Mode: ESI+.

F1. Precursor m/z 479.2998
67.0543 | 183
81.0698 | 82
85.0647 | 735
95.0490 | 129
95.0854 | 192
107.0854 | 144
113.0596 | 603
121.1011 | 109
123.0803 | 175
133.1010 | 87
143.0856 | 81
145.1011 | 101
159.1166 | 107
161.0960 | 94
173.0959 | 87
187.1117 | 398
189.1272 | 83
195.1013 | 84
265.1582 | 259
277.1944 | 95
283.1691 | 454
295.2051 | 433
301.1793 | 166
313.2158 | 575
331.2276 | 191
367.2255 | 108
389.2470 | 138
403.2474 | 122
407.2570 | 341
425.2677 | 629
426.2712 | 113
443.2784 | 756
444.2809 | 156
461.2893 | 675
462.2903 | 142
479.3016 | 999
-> Losses from the precursor: H2O to 461.2893, 2 H2O to 443.2784, 3 H2O to 425.2677. Assigned ions: 443.2784 C27H39O5+, 85.0647 C5H9O+. Ion C27H43O7+, likely [M+H]+ of C27H42O7; structure open. Likely class: Steroids and steroid derivatives. (p = 0.81). tR 284 s.

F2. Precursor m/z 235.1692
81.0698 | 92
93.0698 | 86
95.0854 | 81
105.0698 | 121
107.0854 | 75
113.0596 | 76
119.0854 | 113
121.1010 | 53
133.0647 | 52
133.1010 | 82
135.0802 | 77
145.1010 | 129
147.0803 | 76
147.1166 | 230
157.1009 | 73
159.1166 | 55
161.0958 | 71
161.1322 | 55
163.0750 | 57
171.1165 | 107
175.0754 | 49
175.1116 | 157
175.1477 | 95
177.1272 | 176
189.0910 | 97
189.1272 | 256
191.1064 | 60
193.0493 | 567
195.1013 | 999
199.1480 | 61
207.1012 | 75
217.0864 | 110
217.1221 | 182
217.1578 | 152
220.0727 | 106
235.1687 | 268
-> Losses from the precursor: H2O to 217.1578, C2H6O to 189.1272. Fragments: 189.1272 C13H17O+, 177.1272 C12H17O+, 175.1116 C12H15O+, 147.1166 C11H15+. The ion is C15H23O2+. tR 285 s.

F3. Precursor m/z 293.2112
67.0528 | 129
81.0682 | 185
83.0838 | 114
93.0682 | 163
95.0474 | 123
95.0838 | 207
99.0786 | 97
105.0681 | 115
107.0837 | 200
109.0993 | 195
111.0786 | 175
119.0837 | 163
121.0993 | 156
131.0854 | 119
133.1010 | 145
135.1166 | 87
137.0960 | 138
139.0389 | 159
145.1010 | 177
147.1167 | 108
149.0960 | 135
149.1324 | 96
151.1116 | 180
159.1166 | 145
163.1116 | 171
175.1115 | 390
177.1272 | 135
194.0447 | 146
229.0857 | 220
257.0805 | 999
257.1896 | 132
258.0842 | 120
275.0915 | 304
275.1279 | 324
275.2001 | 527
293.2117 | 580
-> Losses from the precursor: H2O to 275.2001, 2 H2O to 257.1896. The ion is C18H29O3+. This scan alone may not settle the call. Some main peaks are unassigned, so the spectrum may be mixed. tR 287 s.

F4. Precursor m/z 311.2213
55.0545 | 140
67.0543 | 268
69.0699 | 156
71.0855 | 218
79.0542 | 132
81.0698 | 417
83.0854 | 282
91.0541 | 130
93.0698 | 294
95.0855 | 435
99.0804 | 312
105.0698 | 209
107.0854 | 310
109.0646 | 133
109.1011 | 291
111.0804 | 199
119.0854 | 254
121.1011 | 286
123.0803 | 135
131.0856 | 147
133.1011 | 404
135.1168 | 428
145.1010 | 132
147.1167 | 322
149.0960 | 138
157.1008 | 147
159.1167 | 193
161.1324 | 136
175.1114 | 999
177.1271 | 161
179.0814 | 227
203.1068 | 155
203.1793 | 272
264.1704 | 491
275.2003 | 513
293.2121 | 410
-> Losses from the precursor: H2O to 293.2121, 2 H2O to 275.2003. Fragments: 275.2003 C18H27O2+, 95.0855 C7H11+. The ion is C18H31O4+. Likely class: Fatty Acyls. (p = 1.00). tR 288 s.

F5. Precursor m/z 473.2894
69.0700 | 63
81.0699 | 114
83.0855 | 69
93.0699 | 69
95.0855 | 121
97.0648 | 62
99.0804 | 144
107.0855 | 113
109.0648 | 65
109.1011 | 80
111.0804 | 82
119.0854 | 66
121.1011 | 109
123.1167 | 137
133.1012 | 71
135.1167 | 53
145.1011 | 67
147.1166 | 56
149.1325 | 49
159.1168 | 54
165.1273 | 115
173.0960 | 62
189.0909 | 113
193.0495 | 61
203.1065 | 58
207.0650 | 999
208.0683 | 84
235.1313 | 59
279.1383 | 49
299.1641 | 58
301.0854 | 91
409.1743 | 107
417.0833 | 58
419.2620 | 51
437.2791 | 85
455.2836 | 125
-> Ion C28H41O6+, likely [M+H]+ of C28H40O6; structure open. (p = 0.81). tR 289 s.

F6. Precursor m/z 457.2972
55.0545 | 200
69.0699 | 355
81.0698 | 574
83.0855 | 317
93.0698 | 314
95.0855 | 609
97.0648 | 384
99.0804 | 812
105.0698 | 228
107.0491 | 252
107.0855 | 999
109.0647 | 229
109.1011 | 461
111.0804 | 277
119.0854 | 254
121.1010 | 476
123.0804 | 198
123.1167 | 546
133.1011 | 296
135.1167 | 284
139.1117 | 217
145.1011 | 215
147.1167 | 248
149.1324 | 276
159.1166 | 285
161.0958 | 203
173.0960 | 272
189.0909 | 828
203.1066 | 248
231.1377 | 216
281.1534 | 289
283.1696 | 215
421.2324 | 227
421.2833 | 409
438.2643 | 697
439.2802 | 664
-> Small ions: 107.0855 C8H11+, 99.0804 C6H11O+, 95.0855 C7H11+. Ranked ion formulas (unconfirmed): C27H42N2O2P+ (score 0.15, explains 88%). tR 290 s.

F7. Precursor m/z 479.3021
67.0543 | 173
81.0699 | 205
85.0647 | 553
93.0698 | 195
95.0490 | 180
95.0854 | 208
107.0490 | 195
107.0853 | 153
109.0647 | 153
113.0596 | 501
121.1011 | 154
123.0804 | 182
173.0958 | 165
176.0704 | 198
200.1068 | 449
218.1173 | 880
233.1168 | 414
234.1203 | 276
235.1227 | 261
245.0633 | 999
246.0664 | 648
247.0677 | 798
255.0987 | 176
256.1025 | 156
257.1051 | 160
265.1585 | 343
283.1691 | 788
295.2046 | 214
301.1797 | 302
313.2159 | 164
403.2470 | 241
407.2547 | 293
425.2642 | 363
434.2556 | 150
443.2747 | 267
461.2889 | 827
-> Small ions: 113.0596 C6H9O2+, 95.0854 C7H11+, 85.0647 C5H9O+. tR 295 s.

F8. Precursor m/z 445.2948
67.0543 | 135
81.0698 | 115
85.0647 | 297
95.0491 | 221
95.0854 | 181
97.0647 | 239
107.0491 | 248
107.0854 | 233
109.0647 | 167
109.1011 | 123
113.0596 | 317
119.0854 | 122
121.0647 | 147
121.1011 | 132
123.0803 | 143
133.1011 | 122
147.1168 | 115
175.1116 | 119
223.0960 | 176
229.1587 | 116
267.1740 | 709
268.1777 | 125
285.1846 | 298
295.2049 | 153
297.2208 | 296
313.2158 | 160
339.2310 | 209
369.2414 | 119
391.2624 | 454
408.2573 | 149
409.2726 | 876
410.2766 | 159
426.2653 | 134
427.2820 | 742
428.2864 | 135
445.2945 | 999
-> Losses from the precursor: 3 H2O to 391.2624. Assigned ions: 409.2726 C27H37O3+, 391.2624 C27H35O2+, 267.1740 C19H23O+. Ion C27H41O5+, likely [M+H]+ of C27H40O5; structure open. (p = 0.87). tR 297 s.

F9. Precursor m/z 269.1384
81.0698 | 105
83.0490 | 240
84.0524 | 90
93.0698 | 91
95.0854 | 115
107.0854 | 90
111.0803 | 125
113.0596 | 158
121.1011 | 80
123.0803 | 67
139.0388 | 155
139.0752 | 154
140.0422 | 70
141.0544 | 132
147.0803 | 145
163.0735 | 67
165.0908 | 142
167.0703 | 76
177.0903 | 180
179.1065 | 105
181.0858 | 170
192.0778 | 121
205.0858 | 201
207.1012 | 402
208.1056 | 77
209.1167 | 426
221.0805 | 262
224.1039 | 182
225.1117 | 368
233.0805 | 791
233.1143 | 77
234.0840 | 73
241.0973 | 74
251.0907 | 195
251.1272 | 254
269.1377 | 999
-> Losses from the precursor: H2O to 251.1272, C2H4O2 to 209.1167, C6H10O5 to 107.0854. Ion C14H21O5+, likely [M+H]+ of C14H20O5; structure open. (p = 0.90). tR 298 s.
Chance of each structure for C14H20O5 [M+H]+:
0.10 COc1cc(C(C)=CC(C)(O)C(C)O)oc(=O)c1C
0.05 Chenopodolan A, COC1=C(C)OC2OC(C)=CC(C(C)(O)C(C)O)=C12
0.85 none of these

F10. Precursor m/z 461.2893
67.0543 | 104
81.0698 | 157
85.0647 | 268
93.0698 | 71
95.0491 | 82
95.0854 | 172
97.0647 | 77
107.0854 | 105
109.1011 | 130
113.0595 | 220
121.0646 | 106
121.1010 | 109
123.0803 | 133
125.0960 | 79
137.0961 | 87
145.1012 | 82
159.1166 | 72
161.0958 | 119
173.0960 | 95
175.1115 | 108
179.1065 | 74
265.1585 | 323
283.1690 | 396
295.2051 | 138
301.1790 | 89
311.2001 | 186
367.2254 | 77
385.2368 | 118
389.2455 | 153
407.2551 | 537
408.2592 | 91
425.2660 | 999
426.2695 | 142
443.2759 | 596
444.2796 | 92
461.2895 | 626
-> Main product ions: 311.2001 C21H27O2+, 283.1690 C19H23O2+, 113.0595 C6H9O2+, 95.0854 C7H11+, 85.0647 C5H9O+, 81.0698 C6H9+. Ion C27H41O6+, likely [M+H]+ of C27H40O6; structure open. tR 299 s.

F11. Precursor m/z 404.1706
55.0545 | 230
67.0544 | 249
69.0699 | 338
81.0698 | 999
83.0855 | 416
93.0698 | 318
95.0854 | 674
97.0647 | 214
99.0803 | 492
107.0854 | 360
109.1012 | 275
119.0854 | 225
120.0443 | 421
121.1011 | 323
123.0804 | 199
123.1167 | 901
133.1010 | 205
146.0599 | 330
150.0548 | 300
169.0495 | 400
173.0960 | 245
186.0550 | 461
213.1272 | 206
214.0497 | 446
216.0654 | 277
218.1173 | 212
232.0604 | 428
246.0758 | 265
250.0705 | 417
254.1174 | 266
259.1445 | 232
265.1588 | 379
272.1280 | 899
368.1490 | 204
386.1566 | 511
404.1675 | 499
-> Losses from the precursor: 2 H2O to 368.1490, C5H8O4 to 272.1280. Assigned ions: 272.1280 C16H18NO3+, 186.0550 C11H8NO2+, 123.1167 C9H15+, 99.0803 C6H11O+, 95.0854 C7H11+, 81.0698 C6H9+. Tentative composition C21H26NO7+. (p = 0.57). tR 299 s.

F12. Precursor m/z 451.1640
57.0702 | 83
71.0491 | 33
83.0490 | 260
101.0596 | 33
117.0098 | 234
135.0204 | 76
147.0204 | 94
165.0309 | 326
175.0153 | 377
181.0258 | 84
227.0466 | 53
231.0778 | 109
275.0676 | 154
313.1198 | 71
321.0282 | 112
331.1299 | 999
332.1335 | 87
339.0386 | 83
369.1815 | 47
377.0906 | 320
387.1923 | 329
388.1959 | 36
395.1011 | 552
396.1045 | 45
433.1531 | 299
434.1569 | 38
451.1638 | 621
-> Losses from the precursor: H2O to 433.1531, C4H8 to 395.1011. Peaks explained: 395.1011 C15H25O8P2+, 175.0153 C6H8O4P+. Tentative composition C19H33O8P2+. (p = 0.61). tR 300 s.

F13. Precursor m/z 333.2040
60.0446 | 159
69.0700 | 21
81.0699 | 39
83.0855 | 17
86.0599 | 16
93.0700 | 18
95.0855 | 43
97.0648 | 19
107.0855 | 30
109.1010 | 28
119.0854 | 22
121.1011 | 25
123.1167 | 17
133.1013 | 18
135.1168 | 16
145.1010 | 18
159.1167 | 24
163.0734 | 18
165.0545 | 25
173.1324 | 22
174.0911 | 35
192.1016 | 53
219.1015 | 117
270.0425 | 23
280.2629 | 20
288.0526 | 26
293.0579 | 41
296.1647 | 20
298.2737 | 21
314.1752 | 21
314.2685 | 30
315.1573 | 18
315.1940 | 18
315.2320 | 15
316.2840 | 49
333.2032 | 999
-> Losses from the precursor: H2O to 315.1940. Tentative composition C18H30NaO4+. This scan alone may not settle the call. tR 300 s.

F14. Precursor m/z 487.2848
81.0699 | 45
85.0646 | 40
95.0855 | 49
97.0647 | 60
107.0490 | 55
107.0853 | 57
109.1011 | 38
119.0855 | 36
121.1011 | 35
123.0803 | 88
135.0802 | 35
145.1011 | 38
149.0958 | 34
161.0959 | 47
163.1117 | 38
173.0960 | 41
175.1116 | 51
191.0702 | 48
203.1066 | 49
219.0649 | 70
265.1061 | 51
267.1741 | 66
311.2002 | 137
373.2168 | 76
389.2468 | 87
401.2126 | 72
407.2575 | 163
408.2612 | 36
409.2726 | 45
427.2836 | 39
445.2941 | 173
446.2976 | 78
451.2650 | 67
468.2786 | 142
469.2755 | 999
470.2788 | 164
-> Losses from the precursor: H2O to 469.2755. Small ions: 123.0803 C8H11O+, 107.0853 C8H11+, 97.0647 C6H9O+. Ranked ion formulas (unconfirmed): C27H44NaO4S+ (score 0.10, explains 74%). tR 301 s.

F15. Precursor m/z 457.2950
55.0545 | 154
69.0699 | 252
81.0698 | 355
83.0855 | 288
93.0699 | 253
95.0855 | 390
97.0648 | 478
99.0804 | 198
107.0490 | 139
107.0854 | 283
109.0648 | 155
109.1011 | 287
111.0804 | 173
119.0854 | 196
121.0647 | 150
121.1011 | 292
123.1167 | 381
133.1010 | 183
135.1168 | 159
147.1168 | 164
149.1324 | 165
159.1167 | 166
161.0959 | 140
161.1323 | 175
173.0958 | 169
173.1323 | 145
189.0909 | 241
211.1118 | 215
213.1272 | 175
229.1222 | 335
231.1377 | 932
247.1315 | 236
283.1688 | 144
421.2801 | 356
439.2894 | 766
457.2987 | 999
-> Small ions: 123.1167 C9H15+, 97.0648 C6H9O+, 95.0855 C7H11+. tR 302 s.

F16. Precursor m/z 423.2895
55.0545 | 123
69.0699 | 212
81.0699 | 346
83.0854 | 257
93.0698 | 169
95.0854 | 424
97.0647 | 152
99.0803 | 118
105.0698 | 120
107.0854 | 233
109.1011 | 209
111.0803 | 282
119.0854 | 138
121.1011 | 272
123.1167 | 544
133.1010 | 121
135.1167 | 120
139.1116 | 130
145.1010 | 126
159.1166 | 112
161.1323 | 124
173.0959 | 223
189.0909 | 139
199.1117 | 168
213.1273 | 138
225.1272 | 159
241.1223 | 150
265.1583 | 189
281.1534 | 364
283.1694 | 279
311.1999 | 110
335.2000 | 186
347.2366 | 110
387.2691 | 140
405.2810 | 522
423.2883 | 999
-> Losses from the precursor: 2 H2O to 387.2691. Fragments: 281.1534 C19H21O2+, 123.1167 C9H15+, 95.0854 C7H11+. Tentative composition C28H39O3+. (p = 0.81). tR 307 s.

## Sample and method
Organism or sample type: Alternaria
Instrument: Q Exactive
Material: fungal culture extract
Extract: ethyl acetate
Method: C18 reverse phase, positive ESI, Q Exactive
Time: 3 weeks
Data set: Chemical and Genetic Fungal Diversity
Keywords: LCMS, ALTERNARIA
Repository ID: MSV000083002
